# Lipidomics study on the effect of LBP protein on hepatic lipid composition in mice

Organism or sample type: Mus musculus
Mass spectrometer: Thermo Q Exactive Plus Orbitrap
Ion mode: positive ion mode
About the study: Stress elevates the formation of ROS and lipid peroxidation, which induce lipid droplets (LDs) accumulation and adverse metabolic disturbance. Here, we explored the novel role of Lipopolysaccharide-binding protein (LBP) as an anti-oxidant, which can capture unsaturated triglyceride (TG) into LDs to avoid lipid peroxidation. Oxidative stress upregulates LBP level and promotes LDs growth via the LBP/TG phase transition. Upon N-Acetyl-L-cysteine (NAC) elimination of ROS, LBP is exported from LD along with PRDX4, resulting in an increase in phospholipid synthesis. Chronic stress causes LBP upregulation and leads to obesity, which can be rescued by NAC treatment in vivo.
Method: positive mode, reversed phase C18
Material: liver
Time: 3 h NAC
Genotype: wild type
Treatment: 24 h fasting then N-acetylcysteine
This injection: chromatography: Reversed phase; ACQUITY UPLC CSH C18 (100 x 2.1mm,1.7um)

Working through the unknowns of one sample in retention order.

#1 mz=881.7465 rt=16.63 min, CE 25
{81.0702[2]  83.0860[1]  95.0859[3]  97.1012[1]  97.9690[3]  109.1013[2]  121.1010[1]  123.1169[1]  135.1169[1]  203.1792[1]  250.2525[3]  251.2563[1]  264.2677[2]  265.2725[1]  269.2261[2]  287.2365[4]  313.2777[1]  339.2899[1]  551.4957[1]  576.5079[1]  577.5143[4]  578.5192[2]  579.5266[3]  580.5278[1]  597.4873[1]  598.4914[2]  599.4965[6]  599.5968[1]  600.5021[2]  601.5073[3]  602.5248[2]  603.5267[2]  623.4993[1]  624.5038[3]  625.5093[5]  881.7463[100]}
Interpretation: Tentative composition C55H100NaO6+. The selected precursor is its M+2 isotope peak.

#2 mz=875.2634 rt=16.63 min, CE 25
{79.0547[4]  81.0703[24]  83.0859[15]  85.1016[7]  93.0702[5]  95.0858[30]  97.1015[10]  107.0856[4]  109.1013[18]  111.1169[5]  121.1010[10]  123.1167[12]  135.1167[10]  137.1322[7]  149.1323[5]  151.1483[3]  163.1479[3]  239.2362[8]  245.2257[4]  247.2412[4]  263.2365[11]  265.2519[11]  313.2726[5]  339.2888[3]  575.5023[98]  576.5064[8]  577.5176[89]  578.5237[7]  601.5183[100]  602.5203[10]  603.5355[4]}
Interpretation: Low-mass fragments fit 149.1323 C11H17+, 137.1322 C10H17+, 135.1167 C10H15+, 123.1167 C9H15+, 121.1010 C9H13+, 109.1013 C8H13+, 97.1015 C7H13+, 95.0858 C7H11+, 85.1016 C6H13+, 83.0859 C6H11+, 81.0703 C6H9+. The spectrum may be mixed.

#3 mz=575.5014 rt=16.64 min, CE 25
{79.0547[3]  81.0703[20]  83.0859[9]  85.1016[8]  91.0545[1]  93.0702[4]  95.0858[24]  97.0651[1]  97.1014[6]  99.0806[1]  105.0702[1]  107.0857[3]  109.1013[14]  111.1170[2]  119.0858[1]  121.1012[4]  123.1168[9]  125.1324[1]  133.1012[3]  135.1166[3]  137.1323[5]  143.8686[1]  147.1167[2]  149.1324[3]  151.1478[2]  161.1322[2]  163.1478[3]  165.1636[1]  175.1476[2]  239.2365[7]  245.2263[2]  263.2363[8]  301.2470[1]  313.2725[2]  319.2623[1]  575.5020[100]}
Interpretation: Tentative formulas, best first: C37H67O4+ 0.89. Assuming C37H67O4+: peaks explained: 263.2363 C18H31O+, 245.2263 C18H29+, 239.2365 C16H31O+, 175.1476 C13H19+, 165.1636 C12H21+, 163.1478 C12H19+, 161.1322 C12H17+, 151.1478 C11H19+, 149.1324 C11H17+, 147.1167 C11H15+, 137.1323 C10H17+, 135.1166 C10H15+, 133.1012 C10H13+, 123.1168 C9H15+, 121.1012 C9H13+, 119.0858 C9H11+, 111.1170 C8H15+, 109.1013 C8H13+, 107.0857 C8H11+, 105.0702 C8H9+, 99.0806 C6H11O+, 97.1014 C7H13+, 97.0651 C6H9O+, 95.0858 C7H11+, 93.0702 C7H9+, 91.0545 C7H7+, 85.1016 C6H13+, 83.0859 C6H11+, 81.0703 C6H9+, 79.0547 C6H7+.

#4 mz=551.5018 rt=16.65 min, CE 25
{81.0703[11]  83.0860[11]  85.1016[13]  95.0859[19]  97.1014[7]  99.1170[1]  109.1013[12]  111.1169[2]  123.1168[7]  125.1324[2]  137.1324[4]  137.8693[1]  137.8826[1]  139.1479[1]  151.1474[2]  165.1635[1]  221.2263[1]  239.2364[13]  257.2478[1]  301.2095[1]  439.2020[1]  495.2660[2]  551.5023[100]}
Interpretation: Composition C35H67O4+; not identified further. Likely class: Glycerolipids.
Assigned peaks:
  81.0703: C6H9+
  83.0860: C6H11+
  85.1016: C6H13+
  95.0859: C7H11+
  97.1014: C7H13+
  99.1170: C7H15+
  109.1013: C8H13+
  111.1169: C8H15+
  123.1168: C9H15+
  125.1324: C9H17+
  137.1324: C10H17+
  165.1635: C12H21+
  221.2263: C16H29+
  239.2364: C16H31O+
  551.5023: precursor

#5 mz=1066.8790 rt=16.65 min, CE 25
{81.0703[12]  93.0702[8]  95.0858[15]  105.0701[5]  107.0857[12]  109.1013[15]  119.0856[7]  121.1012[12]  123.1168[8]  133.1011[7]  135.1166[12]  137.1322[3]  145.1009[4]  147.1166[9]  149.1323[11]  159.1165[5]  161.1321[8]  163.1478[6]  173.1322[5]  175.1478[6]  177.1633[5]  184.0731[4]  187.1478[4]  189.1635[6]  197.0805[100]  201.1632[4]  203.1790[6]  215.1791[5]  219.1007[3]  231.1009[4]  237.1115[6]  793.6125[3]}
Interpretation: Low-mass fragments fit 163.1478 C12H19+, 161.1321 C12H17+, 159.1165 C12H15+, 149.1323 C11H17+, 147.1166 C11H15+, 135.1166 C10H15+, 133.1011 C10H13+, 123.1168 C9H15+, 121.1012 C9H13+, 119.0856 C9H11+, 109.1013 C8H13+, 107.0857 C8H11+, 105.0701 C8H9+, 95.0858 C7H11+, 93.0702 C7H9+, 81.0703 C6H9+.

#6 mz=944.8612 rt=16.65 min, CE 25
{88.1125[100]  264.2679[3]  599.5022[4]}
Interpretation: Tentative composition C60H114NO6+.

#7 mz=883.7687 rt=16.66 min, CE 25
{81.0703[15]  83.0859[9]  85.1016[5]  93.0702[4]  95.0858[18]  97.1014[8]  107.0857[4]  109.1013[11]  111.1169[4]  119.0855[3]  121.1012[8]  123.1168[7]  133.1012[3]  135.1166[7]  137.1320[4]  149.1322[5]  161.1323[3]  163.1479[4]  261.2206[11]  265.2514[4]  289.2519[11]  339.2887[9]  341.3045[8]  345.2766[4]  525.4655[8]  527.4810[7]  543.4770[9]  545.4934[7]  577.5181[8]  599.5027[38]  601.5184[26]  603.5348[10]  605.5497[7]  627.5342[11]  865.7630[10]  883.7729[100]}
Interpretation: Ion C57H103O6+, likely [M+H]+ of C57H102O6; structure open. Likely class: Glycerolipids.
Assigned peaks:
  81.0703: C6H9+
  83.0859: C6H11+
  85.1016: C6H13+
  93.0702: C7H9+
  95.0858: C7H11+
  97.1014: C7H13+
  107.0857: C8H11+
  109.1013: C8H13+
  111.1169: C8H15+
  119.0855: C9H11+
  121.1012: C9H13+
  123.1168: C9H15+
  133.1012: C10H13+
  135.1166: C10H15+
  137.1320: C10H17+
  149.1322: C11H17+
  161.1323: C12H17+
  163.1479: C12H19+
  289.2519: C20H33O+
  339.2887: C21H39O3+
  341.3045: C21H41O3+
  525.4655: C36H61O2+
  527.4810: C36H63O2+
  543.4770: C36H63O3+
  545.4934: C36H65O3+
  577.5181: C37H69O4+
  599.5027: C39H67O4+
  601.5184: C39H69O4+
  603.5348: C39H71O4+
  605.5497: C39H73O4+
  627.5342: C41H71O4+
  865.7630: C57H101O5+
  883.7729: precursor

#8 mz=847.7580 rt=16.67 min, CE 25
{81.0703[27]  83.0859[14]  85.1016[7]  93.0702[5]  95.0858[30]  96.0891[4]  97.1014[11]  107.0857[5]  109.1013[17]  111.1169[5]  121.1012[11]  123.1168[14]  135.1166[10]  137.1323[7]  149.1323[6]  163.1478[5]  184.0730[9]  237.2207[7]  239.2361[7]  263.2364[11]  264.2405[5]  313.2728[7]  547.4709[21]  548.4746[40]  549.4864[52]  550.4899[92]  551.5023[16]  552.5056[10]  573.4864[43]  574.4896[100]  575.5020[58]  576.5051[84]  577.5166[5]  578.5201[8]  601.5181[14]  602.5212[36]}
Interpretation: Composition C53H100NO6+; not identified further. The selected precursor is its M+1 isotope peak.

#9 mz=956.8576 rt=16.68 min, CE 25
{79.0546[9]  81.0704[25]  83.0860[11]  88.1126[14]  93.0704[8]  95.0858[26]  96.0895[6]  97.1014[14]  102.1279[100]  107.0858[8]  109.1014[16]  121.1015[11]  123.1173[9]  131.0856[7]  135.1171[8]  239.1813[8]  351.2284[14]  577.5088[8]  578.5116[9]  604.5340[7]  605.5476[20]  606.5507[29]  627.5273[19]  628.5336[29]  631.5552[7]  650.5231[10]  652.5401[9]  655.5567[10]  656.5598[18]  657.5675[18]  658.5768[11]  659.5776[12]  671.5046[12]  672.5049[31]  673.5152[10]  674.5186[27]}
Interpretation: Tentative composition C61H112NO6+. The selected precursor is its M+2 isotope peak.

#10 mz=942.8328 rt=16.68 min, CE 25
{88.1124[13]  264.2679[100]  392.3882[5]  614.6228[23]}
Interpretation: Tentative composition C60H110NO6+. The selected precursor is its M+2 isotope peak.

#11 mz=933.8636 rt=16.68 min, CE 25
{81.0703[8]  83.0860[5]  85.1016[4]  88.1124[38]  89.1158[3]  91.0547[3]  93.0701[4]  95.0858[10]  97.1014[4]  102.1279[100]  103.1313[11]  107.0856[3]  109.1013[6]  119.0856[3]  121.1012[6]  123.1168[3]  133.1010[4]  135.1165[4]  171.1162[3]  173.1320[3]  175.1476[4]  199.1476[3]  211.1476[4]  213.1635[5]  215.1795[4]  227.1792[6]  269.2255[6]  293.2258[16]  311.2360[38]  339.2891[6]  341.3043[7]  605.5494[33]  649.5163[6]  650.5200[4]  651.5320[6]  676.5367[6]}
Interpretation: Low-mass fragments fit 121.1012 C9H13+, 109.1013 C8H13+, 102.1279 C6H16N+, 95.0858 C7H11+, 88.1124 C5H14N+, 81.0703 C6H9+.

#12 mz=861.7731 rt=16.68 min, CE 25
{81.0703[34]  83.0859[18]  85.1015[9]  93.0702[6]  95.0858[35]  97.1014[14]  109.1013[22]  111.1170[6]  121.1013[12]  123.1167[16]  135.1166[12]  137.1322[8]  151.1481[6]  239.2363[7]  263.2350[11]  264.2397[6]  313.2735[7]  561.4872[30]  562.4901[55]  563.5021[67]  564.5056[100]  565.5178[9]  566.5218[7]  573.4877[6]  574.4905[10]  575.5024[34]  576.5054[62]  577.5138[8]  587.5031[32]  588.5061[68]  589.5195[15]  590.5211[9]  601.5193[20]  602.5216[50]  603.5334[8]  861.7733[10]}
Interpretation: Tentative composition C54H102NO6+. Likely class: Glycerolipids. The selected precursor is its M+1 isotope peak.

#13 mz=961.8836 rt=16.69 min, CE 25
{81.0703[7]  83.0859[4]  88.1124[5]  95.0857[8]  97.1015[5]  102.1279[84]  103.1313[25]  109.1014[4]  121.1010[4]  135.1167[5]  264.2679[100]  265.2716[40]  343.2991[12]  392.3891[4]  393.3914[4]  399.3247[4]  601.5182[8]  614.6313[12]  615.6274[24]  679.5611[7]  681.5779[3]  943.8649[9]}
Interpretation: Tentative composition C60H117N2O6+. This ion alone may not settle the call.

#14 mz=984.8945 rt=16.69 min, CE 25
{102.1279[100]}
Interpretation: Tentative composition C63H118NO6+.

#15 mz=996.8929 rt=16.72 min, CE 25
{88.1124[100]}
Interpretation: Tentative composition C64H118NO6+.

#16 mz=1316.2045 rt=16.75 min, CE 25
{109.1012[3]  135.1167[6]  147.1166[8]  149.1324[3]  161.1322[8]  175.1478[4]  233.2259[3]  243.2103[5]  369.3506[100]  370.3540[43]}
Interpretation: Low-mass fragments fit 161.1322 C12H17+, 147.1166 C11H15+, 135.1167 C10H15+.
